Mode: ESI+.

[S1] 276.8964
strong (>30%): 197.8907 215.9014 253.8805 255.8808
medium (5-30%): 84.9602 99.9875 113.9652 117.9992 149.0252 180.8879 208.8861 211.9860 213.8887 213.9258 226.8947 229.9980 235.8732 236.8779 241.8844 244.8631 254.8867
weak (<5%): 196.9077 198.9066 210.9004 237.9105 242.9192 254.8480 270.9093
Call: Likely inorganic or metal-containing ion. (p = 0.80). Observed at 7.9 min.

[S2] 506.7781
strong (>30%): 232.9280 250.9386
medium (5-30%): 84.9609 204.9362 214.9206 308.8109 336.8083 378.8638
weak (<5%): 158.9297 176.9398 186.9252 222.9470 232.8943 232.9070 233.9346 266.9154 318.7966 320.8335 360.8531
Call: Likely inorganic or metal-containing ion. (p = 0.80). Observed at 7.9 min.

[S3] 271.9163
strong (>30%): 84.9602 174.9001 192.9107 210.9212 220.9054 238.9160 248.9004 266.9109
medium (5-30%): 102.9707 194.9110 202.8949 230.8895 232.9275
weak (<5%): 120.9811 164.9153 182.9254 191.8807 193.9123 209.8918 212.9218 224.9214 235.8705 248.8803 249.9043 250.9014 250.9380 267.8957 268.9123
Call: Likely inorganic or metal-containing ion. (p = 0.80). Observed at 7.9 min.

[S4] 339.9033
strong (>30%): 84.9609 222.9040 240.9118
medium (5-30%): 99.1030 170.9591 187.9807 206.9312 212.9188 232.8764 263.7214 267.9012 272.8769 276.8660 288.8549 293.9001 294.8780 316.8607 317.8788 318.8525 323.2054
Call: Likely inorganic or metal-containing ion. (p = 0.80). Observed at 8.0 min.

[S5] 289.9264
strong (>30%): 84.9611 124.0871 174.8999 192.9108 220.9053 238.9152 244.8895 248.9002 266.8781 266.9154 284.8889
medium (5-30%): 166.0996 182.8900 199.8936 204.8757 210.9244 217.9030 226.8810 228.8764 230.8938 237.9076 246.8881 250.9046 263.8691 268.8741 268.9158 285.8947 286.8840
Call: Likely inorganic or metal-containing ion. (p = 0.80). Observed at 8.0 min.

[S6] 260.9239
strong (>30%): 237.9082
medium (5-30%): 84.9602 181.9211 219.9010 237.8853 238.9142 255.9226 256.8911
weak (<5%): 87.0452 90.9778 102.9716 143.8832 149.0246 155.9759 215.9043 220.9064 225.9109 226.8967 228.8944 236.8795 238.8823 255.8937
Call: Likely inorganic or metal-containing ion. (p = 0.80). Observed at 8.0 min.

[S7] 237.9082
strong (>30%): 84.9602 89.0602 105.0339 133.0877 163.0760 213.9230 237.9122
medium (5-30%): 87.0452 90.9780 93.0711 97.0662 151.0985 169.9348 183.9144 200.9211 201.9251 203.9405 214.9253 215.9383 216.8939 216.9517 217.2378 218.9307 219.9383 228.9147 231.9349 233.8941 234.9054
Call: Unknown. Observed at 8.1 min.

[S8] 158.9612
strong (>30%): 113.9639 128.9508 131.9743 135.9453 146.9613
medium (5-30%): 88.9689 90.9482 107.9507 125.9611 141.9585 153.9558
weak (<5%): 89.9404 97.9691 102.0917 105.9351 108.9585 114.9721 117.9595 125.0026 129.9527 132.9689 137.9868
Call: Likely inorganic or metal-containing ion. (p = 0.80). Observed at 8.1 min.

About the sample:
Instrument: Orbitrap (Q-Exactive)
Study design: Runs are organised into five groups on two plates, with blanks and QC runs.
Run type: blank
